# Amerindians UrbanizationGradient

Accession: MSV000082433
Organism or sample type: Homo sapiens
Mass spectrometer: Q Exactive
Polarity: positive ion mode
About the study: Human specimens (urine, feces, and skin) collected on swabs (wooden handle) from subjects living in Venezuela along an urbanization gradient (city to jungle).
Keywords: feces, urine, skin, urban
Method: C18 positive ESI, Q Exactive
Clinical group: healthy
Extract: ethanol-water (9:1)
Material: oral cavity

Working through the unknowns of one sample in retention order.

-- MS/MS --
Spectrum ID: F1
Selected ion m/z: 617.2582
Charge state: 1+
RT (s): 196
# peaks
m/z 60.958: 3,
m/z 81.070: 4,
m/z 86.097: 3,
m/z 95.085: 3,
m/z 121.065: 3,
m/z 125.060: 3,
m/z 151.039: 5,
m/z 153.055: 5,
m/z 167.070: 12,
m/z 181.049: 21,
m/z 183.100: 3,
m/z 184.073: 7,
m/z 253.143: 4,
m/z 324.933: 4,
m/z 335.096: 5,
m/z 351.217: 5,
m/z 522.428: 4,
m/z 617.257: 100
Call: Low-mass fragments fit 153.055 C8H9O3+, 125.060 C7H9O2+, 95.085 C7H11+, 86.097 C5H12N+, 81.070 C6H9+.

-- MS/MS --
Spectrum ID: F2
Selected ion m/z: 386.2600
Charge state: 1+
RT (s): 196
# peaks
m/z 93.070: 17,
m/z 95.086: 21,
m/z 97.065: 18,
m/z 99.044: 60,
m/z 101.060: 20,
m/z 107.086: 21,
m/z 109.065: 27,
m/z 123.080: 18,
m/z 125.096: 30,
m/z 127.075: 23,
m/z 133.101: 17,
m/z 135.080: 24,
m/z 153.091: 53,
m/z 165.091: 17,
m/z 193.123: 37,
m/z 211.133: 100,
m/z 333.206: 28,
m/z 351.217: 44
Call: Low-mass fragments fit 127.075 C7H11O2+, 109.065 C7H9O+, 107.086 C8H11+, 101.060 C5H9O2+, 99.044 C5H7O2+, 95.086 C7H11+, 93.070 C7H9+.

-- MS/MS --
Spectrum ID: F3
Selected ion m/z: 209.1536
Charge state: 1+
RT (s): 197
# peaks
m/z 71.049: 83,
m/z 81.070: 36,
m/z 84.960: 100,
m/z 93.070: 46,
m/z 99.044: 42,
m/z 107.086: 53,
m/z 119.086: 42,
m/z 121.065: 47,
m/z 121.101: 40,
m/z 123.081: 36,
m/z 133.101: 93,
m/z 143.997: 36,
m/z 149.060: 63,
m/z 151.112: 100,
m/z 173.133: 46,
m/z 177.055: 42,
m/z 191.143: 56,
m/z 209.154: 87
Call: Likely formula C13H20O2 ([M+H]+, ion C13H21O2+).
Chance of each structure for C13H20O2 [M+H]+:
  CC(=O)C=CC12OC1(C)CCCC2(C)C: 10%
  CC(=O)C=CC1C(C)=CC(O)CC1(C)C: 6%
  not listed: 84%
Fragment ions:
  71.049 C4H7O+
  81.070 C6H9+
  93.070 C7H9+
  99.044 C5H7O2+
  107.086 C8H11+
  119.086 C9H11+
  121.065 C8H9O+
  151.112 C10H15O+
  173.133 C13H17+
  191.143 C13H19O+
  209.154 precursor

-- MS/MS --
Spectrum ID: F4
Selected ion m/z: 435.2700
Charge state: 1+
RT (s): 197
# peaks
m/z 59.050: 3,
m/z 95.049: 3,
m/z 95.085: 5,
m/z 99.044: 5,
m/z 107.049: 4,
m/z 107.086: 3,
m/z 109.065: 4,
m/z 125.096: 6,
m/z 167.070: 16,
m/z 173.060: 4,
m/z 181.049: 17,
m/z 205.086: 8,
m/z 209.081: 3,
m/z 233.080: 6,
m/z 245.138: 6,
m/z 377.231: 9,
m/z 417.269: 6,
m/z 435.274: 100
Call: Low-mass fragments fit 109.065 C7H9O+, 107.086 C8H11+, 107.049 C7H7O+, 99.044 C5H7O2+, 95.085 C7H11+, 95.049 C6H7O+, 59.050 C3H7O+.

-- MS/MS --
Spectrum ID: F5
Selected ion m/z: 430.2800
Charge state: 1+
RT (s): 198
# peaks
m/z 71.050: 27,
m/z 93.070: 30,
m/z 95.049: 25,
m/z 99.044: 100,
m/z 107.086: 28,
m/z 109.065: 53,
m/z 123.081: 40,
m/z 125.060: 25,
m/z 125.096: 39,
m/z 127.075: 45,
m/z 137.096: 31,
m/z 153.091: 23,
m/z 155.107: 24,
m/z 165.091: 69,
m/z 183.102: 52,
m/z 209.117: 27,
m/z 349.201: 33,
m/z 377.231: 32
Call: Likely formula C22H36O7 ([M+NH4]+, ion C22H40NO7+). A better scan would help confirm this.
Fragment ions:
  71.050 C4H7O+
  93.070 C7H9+
  95.049 C6H7O+
  99.044 C5H7O2+
  107.086 C8H11+
  109.065 C7H9O+
  125.060 C7H9O2+
  127.075 C7H11O2+
  137.096 C9H13O+
  153.091 C9H13O2+
  155.107 C9H15O2+
  165.091 C10H13O2+
  183.102 C10H15O3+
  209.117 C12H17O3+
  349.201 C20H29O5+
  377.231 C22H33O5+

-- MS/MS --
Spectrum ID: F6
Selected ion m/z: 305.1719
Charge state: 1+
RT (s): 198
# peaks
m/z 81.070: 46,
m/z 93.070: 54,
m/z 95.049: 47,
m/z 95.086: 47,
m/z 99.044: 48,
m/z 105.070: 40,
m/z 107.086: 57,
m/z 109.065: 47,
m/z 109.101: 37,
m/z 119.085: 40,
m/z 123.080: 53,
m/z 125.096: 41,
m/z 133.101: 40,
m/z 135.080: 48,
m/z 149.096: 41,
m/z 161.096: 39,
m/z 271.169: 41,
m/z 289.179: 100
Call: Best ion formula, uncertain: C16H26NaO4+. Another ion of the same compound would help confirm this.
Fragment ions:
  81.070 C6H9+
  93.070 C7H9+
  95.049 C6H7O+
  95.086 C7H11+
  99.044 C5H7O2+
  105.070 C8H9+
  107.086 C8H11+
  109.065 C7H9O+
  109.101 C8H13+
  119.085 C9H11+
  135.080 C9H11O+
  149.096 C10H13O+
  161.096 C11H13O+

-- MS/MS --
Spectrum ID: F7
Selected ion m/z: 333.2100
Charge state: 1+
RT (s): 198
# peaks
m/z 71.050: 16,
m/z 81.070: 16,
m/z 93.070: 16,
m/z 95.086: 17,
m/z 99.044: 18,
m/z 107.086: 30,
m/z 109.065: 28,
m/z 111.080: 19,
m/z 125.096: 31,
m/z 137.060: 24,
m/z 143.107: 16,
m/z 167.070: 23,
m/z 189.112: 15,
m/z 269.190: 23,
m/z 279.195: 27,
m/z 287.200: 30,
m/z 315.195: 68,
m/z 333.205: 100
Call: Low-mass fragments fit 109.065 C7H9O+, 107.086 C8H11+, 99.044 C5H7O2+, 95.086 C7H11+, 93.070 C7H9+, 81.070 C6H9+, 71.050 C4H7O+.

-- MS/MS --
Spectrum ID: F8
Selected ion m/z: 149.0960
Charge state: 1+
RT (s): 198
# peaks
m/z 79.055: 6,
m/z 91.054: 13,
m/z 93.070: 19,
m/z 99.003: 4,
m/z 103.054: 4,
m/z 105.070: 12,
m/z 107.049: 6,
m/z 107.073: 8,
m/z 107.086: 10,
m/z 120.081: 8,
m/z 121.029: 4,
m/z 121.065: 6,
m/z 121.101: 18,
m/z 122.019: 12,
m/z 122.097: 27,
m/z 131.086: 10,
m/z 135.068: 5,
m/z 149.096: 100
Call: Mass differences fit H2O to 131.086, C2H4 to 121.065, C2H2O to 107.086, C3H6 to 107.049. Low-mass fragments fit 131.086 C10H11+, 120.081 C8H10N+, 107.086 C8H11+, 107.049 C7H7O+, 105.070 C8H9+, 103.054 C8H7+, 93.070 C7H9+, 91.054 C7H7+, 79.055 C6H7+. Commonly read as 120.081 (phenylalanine immonium), 91.054 (benzyl or tropylium), though other structures fit.

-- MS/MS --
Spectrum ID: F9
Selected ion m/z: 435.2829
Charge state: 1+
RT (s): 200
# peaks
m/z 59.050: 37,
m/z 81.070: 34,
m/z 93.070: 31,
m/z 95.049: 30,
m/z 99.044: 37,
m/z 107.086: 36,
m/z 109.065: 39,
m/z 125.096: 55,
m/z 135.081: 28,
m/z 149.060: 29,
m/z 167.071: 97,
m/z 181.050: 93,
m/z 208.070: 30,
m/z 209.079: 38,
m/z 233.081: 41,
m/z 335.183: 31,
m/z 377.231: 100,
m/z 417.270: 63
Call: Low-mass fragments fit 135.081 C9H11O+, 107.086 C8H11+, 99.044 C5H7O2+, 95.049 C6H7O+, 93.070 C7H9+, 81.070 C6H9+, 59.050 C3H7O+. Ranked ion formulas (unconfirmed): C22H40N2NaO5+ 0.49.

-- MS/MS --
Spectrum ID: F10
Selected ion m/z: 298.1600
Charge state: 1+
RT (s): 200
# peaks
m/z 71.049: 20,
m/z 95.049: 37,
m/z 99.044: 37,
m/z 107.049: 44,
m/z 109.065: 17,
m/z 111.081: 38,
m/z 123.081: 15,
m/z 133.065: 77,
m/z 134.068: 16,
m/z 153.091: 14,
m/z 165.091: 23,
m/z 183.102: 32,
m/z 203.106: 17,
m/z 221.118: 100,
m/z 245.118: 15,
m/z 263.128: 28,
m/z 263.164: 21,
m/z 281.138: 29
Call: Low-mass fragments fit 111.081 C7H11O+, 109.065 C7H9O+, 107.049 C7H7O+, 99.044 C5H7O2+, 95.049 C6H7O+, 71.049 C4H7O+.

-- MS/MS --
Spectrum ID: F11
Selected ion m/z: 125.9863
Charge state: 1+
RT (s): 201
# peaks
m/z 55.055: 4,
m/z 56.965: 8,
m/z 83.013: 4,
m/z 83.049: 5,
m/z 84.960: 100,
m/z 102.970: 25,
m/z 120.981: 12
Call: Reads as calcium adduct ion (CaC3H4NO2+).

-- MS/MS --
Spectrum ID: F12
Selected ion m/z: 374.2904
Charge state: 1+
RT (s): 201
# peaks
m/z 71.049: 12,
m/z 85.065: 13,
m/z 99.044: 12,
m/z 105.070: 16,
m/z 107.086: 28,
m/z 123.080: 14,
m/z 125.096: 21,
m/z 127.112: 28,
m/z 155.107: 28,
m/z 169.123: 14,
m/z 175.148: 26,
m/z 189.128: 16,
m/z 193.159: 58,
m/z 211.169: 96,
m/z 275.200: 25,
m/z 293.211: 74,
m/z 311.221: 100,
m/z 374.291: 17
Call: Best ion formula, uncertain: C20H40NO5+. A better scan would help confirm this.
Fragment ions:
  71.049 C4H7O+
  85.065 C5H9O+
  99.044 C5H7O2+
  105.070 C8H9+
  107.086 C8H11+
  127.112 C8H15O+
  155.107 C9H15O2+
  169.123 C10H17O2+
  175.148 C13H19+
  189.128 C13H17O+
  193.159 C13H21O+
  211.169 C13H23O2+
  275.200 C18H27O2+
  293.211 C18H29O3+
  311.221 C18H31O4+
  374.291 precursor

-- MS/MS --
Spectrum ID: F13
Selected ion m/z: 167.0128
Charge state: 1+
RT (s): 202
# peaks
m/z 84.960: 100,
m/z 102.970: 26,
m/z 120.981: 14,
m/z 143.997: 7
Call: Reads as inorganic or metal-containing ion.

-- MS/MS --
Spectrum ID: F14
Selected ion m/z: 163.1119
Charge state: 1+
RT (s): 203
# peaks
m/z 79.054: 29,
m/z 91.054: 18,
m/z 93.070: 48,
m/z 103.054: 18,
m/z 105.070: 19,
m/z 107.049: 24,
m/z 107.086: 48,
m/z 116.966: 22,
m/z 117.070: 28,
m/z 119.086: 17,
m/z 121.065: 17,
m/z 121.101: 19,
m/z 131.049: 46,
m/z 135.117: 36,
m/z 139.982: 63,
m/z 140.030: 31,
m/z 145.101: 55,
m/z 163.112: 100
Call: Composition C11H15O+; not identified further.
Fragment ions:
  79.054 C6H7+
  91.054 C7H7+
  93.070 C7H9+
  103.054 C8H7+
  105.070 C8H9+
  107.049 C7H7O+
  107.086 C8H11+
  117.070 C9H9+
  119.086 C9H11+
  121.065 C8H9O+
  135.117 C10H15+
  145.101 C11H13+
  163.112 precursor

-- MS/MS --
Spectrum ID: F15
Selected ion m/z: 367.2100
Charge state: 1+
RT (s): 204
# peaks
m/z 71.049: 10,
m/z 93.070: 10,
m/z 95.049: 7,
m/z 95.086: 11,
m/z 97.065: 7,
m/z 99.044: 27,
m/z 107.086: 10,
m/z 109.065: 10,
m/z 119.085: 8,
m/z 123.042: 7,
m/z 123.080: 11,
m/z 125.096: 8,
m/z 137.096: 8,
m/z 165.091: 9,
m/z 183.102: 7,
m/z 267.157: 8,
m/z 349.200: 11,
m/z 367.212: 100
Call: Likely formula C20H30O6 ([M+H]+, ion C20H31O6+).
Fragment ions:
  71.049 C4H7O+
  93.070 C7H9+
  95.049 C6H7O+
  95.086 C7H11+
  97.065 C6H9O+
  99.044 C5H7O2+
  107.086 C8H11+
  109.065 C7H9O+
  119.085 C9H11+
  137.096 C9H13O+
  165.091 C10H13O2+
  183.102 C10H15O3+
  349.200 C20H29O5+
  367.212 precursor

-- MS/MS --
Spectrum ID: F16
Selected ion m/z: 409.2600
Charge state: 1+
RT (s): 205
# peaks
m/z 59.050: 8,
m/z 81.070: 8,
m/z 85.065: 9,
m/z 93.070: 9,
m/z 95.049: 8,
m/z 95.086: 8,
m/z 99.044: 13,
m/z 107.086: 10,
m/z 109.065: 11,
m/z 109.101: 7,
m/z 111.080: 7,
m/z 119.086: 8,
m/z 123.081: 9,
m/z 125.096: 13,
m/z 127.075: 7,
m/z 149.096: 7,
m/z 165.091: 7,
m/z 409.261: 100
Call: Best ion formula, uncertain: C23H37O6+. The call may need more than this one scan.
Fragment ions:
  59.050 C3H7O+
  81.070 C6H9+
  85.065 C5H9O+
  93.070 C7H9+
  95.049 C6H7O+
  95.086 C7H11+
  99.044 C5H7O2+
  107.086 C8H11+
  109.065 C7H9O+
  109.101 C8H13+
  111.080 C7H11O+
  119.086 C9H11+
  127.075 C7H11O2+
  149.096 C10H13O+
  165.091 C10H13O2+
  409.261 precursor

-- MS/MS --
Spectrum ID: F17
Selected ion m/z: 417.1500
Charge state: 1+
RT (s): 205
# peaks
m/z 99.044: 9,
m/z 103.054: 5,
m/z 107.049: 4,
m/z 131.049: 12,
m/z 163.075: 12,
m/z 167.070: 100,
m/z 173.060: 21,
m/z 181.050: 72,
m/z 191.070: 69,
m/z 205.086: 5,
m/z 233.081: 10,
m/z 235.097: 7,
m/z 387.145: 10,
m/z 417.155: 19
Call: Low-mass fragments fit 103.054 C8H7+, 99.044 C5H7O2+.

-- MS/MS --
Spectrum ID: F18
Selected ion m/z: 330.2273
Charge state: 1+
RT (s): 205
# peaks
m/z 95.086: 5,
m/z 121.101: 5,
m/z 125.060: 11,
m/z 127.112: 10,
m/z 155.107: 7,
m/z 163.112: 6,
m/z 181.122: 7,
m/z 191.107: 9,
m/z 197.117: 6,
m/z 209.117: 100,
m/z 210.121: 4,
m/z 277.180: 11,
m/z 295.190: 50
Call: Likely formula C17H28O5 ([M+NH4]+, ion C17H32NO5+). Much of the strong signal is not assigned to this ion.

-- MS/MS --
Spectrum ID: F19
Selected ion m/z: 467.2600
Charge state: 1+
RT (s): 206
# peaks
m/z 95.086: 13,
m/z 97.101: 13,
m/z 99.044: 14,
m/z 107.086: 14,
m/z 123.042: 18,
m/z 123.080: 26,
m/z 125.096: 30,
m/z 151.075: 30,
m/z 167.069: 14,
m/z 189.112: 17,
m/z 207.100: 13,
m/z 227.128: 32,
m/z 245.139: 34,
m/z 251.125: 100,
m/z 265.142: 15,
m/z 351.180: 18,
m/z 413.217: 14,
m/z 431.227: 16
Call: Low-mass fragments fit 107.086 C8H11+, 99.044 C5H7O2+, 97.101 C7H13+, 95.086 C7H11+.

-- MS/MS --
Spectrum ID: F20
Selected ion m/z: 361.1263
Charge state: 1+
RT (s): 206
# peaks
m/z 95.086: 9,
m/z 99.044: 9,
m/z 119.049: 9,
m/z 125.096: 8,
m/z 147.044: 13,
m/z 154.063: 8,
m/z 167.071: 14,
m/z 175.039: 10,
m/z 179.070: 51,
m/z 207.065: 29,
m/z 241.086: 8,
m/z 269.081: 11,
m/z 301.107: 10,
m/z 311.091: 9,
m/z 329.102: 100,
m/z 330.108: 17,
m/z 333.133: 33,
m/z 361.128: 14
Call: Likely formula C19H20O7 ([M+H]+, ion C19H21O7+).
Fragment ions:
  95.086 C7H11+
  99.044 C5H7O2+
  119.049 C8H7O+
  147.044 C9H7O2+
  167.071 C9H11O3+
  175.039 C10H7O3+
  179.070 C10H11O3+
  207.065 C11H11O4+
  241.086 C15H13O3+
  269.081 C16H13O4+
  301.107 C17H17O5+
  311.091 C18H15O5+
  329.102 C18H17O6+
  333.133 C18H21O6+
  361.128 precursor

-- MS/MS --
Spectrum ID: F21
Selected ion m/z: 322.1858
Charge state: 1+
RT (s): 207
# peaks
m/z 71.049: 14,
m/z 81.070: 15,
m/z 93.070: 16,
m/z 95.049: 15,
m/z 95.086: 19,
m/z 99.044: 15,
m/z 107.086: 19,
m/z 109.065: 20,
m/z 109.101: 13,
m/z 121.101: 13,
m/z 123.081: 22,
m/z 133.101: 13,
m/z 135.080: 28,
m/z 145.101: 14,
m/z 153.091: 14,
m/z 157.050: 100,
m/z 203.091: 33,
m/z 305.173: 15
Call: Likely formula C14H24O7 ([M+NH4]+, ion C14H28NO7+). A better scan would help confirm this.
Fragment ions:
  71.049 C4H7O+
  81.070 C6H9+
  93.070 C7H9+
  95.049 C6H7O+
  95.086 C7H11+
  99.044 C5H7O2+
  107.086 C8H11+
  109.065 C7H9O+
  109.101 C8H13+
  135.080 C9H11O+
  145.101 C11H13+
  153.091 C9H13O2+
  157.050 C7H9O4+
  203.091 C9H15O5+

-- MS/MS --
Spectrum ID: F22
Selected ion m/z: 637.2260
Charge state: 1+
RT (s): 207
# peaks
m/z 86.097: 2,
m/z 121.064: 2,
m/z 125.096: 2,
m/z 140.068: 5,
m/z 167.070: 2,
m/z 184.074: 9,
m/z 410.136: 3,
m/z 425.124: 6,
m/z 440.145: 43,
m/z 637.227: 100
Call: Tentatively COc1ccc(C(O)C(CO)Oc2c(OC)cc(C3OCC4C(c5cc(OC)c(O)c(OC)c5)OCC34)cc2OC)cc1O or a related isomer (C32H38O12, [M+Na]+). Class: Furanoid lignans.
Chance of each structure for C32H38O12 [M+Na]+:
  buddlenol C, COc1cc(C(O)C(CO)Oc2c(OC)cc(C3OCC4C(c5cc(OC)c(O)c(OC)c5)OCC34)cc2OC)ccc1O: 30%
  COc1ccc(C(O)C(CO)Oc2c(OC)cc(C3OCC4C(c5cc(OC)c(O)c(OC)c5)OCC34)cc2OC)cc1O: 7%
  COc1cc(C2OCC3C(c4cc(OC)c(OC(CO)C(O)c5cccc(O)c5OC)c(OC)c4)OCC23)cc(OC)c1O: 7%
  COc1cc(C(O)C(OC)Oc2c(OC)cc(C3OCC4C(c5cc(OC)c(O)c(OC)c5)OCC34)cc2OC)ccc1O: 6%
  COc1cc(C(O)C(CO)Oc2c(OC)cc(C3OC(c4cc(OC)c(O)c(OC)c4)C4COCC34)cc2OC)ccc1O: 3%
  not listed: 47%
Fragment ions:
  121.064 C8H9O+
  167.070 C9H11O3+
  184.074 C9H12O4+•
  425.124 C23H21O8+
  637.227 precursor

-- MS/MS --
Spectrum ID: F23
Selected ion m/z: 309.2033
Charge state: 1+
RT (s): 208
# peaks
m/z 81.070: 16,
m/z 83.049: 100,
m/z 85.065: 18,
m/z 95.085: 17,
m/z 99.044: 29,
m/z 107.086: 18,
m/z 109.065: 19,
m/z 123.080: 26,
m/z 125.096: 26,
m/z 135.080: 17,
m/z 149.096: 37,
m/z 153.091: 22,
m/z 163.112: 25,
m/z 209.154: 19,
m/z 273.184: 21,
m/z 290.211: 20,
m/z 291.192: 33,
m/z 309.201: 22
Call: Mass differences fit H2O to 291.192. Low-mass fragments fit 109.065 C7H9O+, 107.086 C8H11+, 99.044 C5H7O2+, 95.085 C7H11+, 85.065 C5H9O+, 83.049 C5H7O+, 81.070 C6H9+. Ranked ion formulas (unconfirmed): C16H30NaO4+ 0.18.

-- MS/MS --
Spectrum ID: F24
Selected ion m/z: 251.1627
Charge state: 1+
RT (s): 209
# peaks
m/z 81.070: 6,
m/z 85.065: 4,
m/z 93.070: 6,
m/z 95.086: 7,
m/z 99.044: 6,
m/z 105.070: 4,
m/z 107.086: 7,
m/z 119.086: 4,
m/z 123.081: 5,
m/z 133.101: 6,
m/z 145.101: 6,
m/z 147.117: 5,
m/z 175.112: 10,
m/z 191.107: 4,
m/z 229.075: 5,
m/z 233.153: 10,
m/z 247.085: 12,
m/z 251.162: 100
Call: Mass differences fit H2O to 233.153. Low-mass fragments fit 147.117 C11H15+, 145.101 C11H13+, 119.086 C9H11+, 107.086 C8H11+, 105.070 C8H9+, 99.044 C5H7O2+, 95.086 C7H11+, 93.070 C7H9+, 85.065 C5H9O+, 81.070 C6H9+.

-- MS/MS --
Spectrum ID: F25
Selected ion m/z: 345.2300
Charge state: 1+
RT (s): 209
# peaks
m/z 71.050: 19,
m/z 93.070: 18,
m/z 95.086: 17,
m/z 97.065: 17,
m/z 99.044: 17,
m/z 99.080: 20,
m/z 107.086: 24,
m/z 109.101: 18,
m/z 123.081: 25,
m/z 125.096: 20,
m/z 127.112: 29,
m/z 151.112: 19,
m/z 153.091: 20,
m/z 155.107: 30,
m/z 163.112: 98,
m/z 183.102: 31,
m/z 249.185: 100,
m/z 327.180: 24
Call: Low-mass fragments fit 155.107 C9H15O2+, 151.112 C10H15O+, 127.112 C8H15O+, 109.101 C8H13+, 107.086 C8H11+, 99.080 C6H11O+, 99.044 C5H7O2+, 97.065 C6H9O+, 95.086 C7H11+, 93.070 C7H9+, 71.050 C4H7O+.
